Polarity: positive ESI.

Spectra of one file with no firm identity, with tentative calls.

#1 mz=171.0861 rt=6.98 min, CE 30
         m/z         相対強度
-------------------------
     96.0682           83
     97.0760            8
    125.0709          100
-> Fragments with one fitting formula: 125.0709 C6H9N2O+, 97.0760 C5H9N2+.

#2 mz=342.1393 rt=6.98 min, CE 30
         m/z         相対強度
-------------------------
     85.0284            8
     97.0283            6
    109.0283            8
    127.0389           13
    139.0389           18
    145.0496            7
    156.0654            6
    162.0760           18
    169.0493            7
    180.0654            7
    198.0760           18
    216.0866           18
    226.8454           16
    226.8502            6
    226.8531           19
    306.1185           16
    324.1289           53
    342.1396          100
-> Best ion formula, uncertain: C12H24NO10+.
Candidates for C12H23NO10 [M+H]+, with the chance of each: NC(C=O)C(O)C(OC1OC(CO)C(O)C(O)C1O)C(O)CO 11% | lactosamine, NC(C=O)C(O)C(O)C(CO)OC1OC(CO)C(O)C(O)C1O 7% | NC1C(OC(C(O)C=O)C(O)C(O)CO)OC(CO)C(O)C1O 6% | Trehalosamine, NC1C(OC2OC(CO)C(O)C(O)C2O)OC(CO)C(O)C1O 3% | something else 73%
Peaks: 85.0284 C4H5O2+ | 97.0283 C5H5O2+ | 109.0283 C6H5O2+ | 127.0389 C6H7O3+ | 139.0389 C7H7O3+ | 145.0496 C6H9O4+ | 156.0654 C7H10NO3+ | 162.0760 C6H12NO4+ | 169.0493 C8H9O4+ | 180.0654 C9H10NO3+ | 198.0760 C9H12NO4+ | 216.0866 C9H14NO5+ | 306.1185 C12H20NO8+ (2 H2O lost) | 324.1289 C12H22NO9+ (H2O lost) | 342.1396 precursor

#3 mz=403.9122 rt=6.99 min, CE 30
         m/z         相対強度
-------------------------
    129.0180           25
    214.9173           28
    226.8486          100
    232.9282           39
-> Likely inorganic or metal-containing ion.

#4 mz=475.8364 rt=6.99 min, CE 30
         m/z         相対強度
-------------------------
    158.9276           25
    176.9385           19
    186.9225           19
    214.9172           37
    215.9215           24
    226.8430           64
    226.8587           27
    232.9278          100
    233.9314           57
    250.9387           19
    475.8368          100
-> Likely inorganic or metal-containing ion.

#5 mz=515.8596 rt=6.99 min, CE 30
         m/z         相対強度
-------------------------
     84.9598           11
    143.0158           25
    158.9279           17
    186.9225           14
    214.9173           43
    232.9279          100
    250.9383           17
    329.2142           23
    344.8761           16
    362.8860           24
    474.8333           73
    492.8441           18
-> Likely inorganic or metal-containing ion.

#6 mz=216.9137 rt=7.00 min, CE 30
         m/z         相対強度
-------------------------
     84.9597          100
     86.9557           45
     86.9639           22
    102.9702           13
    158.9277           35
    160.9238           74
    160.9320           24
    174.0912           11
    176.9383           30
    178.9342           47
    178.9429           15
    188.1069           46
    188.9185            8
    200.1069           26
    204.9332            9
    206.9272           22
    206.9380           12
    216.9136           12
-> Likely inorganic or metal-containing ion.

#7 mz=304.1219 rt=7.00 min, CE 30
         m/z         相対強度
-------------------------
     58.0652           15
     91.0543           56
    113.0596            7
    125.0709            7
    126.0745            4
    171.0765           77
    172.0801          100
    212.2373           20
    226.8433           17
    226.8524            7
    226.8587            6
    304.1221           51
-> Neutral losses: C5H8O4 to 172.0801. Fragments with one fitting formula: 125.0709 C6H9N2O+, 113.0596 C6H9O2+, 91.0543 C7H7+, 58.0652 C3H8N+.

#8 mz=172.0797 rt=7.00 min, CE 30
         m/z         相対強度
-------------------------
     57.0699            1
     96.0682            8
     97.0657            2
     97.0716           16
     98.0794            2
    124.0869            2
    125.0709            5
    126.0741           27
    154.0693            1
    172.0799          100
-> The ion is C7H11N2O3+. The selected precursor is its M+1 isotope peak.

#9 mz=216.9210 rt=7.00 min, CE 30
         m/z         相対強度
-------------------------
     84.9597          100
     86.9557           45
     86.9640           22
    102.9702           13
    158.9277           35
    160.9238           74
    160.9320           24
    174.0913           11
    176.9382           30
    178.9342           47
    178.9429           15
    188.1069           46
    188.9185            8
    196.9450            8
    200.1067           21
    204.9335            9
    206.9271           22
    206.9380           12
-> Likely inorganic or metal-containing ion.

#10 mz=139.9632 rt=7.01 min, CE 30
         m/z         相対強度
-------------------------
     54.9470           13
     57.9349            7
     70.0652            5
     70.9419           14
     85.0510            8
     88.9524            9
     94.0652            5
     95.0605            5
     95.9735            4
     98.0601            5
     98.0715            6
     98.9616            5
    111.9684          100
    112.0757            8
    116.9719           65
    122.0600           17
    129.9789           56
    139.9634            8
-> Likely inorganic or metal-containing ion.

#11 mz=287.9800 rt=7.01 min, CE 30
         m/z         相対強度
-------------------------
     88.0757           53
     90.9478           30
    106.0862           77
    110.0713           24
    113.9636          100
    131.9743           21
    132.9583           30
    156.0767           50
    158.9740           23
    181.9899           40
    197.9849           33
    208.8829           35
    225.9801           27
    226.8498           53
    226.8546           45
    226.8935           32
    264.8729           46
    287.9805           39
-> Likely inorganic or metal-containing ion.

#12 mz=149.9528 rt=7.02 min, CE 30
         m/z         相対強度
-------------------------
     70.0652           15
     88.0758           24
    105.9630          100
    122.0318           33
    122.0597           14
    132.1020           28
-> Neutral losses: CO2 to 105.9630.

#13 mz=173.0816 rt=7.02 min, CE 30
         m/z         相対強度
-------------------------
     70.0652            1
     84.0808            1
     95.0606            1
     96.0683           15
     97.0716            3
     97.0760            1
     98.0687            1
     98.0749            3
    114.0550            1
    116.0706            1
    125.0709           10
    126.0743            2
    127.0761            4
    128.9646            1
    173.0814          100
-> Neutral losses: CH2O2 to 127.0761. Fragments with one fitting formula: 97.0760 C5H9N2+, 95.0606 C5H7N2+, 70.0652 C4H8N+.

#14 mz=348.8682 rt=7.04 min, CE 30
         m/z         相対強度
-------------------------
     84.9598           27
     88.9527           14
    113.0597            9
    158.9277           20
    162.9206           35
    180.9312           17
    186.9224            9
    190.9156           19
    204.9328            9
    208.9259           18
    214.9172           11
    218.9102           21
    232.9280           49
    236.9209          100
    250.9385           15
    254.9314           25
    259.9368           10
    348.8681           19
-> Likely inorganic or metal-containing ion.

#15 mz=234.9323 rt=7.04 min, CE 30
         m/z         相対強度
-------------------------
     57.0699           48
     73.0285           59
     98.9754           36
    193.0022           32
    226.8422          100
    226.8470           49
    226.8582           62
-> Likely inorganic or metal-containing ion.
